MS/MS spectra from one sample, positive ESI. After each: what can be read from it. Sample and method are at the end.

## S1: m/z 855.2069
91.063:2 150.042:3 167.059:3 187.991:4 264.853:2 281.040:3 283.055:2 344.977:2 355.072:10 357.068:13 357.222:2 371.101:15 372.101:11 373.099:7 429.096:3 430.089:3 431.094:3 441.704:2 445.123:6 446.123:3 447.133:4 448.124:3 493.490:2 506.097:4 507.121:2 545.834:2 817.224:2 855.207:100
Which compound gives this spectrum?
Reads as siloxane background ion. This scan alone may not settle the call. Confidence 0.93. RT = 6.8 min

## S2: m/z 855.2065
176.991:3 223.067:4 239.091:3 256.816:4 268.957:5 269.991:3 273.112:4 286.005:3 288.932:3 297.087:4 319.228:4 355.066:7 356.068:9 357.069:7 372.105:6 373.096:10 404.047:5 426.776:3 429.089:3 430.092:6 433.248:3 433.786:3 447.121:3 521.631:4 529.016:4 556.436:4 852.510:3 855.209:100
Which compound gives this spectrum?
Tentative composition C42H40NaO18+. This scan alone may not settle the call. Confidence 0.74. RT = 6.8 min.
Peak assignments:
  855.209 C42H40NaO18+ precursor
  355.066 C15H15O10+
  288.932 C4HO15+
  273.112 C16H17O4+
  239.091 C12H15O5+

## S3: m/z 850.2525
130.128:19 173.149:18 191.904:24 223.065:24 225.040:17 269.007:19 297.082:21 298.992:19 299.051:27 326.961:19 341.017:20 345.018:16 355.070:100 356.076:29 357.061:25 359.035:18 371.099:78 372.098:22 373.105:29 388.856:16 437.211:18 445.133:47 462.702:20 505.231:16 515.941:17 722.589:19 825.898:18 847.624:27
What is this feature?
Reads as siloxane background ion. This scan alone may not settle the call. Confidence 0.93. RT = 6.8 min

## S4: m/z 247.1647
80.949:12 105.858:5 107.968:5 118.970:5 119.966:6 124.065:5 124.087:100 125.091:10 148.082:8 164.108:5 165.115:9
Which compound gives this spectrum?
Tentative composition C12H19N6+. This scan alone may not settle the call. Confidence 0.90. RT = 6.9 min.
Peak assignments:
  124.087 C6H10N3+

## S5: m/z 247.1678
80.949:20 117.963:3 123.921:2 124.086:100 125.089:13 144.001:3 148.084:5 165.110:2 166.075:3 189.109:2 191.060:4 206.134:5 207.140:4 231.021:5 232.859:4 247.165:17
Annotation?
Tentative composition C12H19N6+. This scan alone may not settle the call. Confidence 0.90. RT = 6.9 min.
Peak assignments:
  247.165 C12H19N6+ precursor
  124.086 C6H10N3+

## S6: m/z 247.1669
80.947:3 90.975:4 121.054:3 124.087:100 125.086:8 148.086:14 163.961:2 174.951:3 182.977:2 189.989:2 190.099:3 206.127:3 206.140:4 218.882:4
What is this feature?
Tentative composition C12H19N6+. This scan alone may not settle the call. Confidence 0.90. RT = 6.9 min.
Peak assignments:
  148.086 C8H10N3+ loss of C4H9N3
  124.087 C6H10N3+

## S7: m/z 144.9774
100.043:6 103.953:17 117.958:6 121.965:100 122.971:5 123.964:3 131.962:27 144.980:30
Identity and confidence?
Reads as inorganic or metal-containing ion. This scan alone may not settle the call. Confidence 0.78. RT = 6.9 min

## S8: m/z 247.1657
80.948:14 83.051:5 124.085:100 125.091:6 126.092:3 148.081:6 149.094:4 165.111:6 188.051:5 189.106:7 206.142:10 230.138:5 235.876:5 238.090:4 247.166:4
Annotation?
The ion is C12H19N6+. This scan alone may not settle the call. Confidence 0.97. RT = 7.0 min.
Peak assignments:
  247.166 C12H19N6+ precursor
  230.138 C12H16N5+ loss of NH3
  124.085 C6H10N3+

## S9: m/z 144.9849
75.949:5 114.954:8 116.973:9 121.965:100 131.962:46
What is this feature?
Reads as inorganic or metal-containing ion. This scan alone may not settle the call. Confidence 0.75. RT = 7.0 min

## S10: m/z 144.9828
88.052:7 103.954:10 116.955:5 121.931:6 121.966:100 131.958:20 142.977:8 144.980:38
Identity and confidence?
Tentative composition C5H2N2NaS+. This scan alone may not settle the call. Some main peaks are unassigned, so the spectrum may be mixed. RT = 7.0 min

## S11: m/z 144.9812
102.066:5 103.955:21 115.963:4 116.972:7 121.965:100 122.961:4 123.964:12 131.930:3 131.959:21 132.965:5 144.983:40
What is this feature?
Reads as inorganic or metal-containing ion. Confidence 0.80. RT = 7.0 min

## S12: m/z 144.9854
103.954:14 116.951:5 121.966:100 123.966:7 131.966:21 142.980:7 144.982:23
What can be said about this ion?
Reads as inorganic or metal-containing ion. This scan alone may not settle the call. Confidence 0.77. RT = 7.0 min

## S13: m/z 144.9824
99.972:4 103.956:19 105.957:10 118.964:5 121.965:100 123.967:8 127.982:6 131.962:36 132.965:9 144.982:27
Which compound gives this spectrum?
Reads as inorganic or metal-containing ion. Confidence 0.80. RT = 7.1 min

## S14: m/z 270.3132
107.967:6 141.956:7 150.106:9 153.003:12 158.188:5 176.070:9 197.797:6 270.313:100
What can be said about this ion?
Tentative composition C18H40N+. This scan alone may not settle the call. RT = 7.1 min

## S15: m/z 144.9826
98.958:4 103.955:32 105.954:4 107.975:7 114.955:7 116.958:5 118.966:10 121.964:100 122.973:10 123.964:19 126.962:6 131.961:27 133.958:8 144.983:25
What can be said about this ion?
Reads as inorganic or metal-containing ion. Confidence 0.80. RT = 7.1 min

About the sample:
Organism or sample type: Homo sapiens
Instrument: maXis
Dataset: DrugMetabolism
MassIVE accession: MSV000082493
